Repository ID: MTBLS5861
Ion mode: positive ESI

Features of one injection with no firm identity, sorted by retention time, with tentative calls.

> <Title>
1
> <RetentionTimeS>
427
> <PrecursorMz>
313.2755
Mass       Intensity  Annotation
77.038     0.187      C6H5+
79.054     0.094      C6H7+
81.071     0.366
83.085     0.140
91.054     0.289      C7H7+
93.069     0.101
95.085     1.000      C7H11+
105.070    0.220      C8H9+
109.065    0.074      C7H9O+
109.102    0.486      C8H13+
121.101    0.295      C9H13+
123.117    0.239      C9H15+
125.132    0.116      C9H17+
133.063    0.078
133.100    0.145
134.105    0.072
135.117    0.158      C10H15+
137.135    0.089
149.134    0.133      C11H17+
188.147    0.071
193.162    0.118
213.044    0.150
244.128    0.074
268.303    0.319
269.305    0.144
280.300    0.168
298.310    0.328
299.318    0.239
ID: Likely formula C19H36O3 ([M+H]+, ion C19H37O3+). Estimated probability 0.79.

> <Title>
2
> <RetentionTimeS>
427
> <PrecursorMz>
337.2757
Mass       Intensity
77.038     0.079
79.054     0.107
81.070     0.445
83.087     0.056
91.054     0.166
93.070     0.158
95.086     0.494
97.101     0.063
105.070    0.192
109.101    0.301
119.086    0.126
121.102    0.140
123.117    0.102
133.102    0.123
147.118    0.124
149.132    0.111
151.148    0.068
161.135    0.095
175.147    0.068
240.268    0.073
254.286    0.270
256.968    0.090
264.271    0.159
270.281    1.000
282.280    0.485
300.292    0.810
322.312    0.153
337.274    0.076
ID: Tentative composition C21H37O3+. Some main peaks are unassigned, so the spectrum may be mixed.

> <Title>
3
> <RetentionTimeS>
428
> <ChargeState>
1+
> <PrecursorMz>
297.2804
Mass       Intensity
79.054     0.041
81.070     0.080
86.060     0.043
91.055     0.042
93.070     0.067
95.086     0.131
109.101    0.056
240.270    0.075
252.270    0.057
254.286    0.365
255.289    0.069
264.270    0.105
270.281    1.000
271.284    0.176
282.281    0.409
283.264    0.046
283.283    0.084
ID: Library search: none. No formula scored well. Small ions: 109.101 C8H13+, 95.086 C7H11+, 93.070 C7H9+, 81.070 C6H9+.
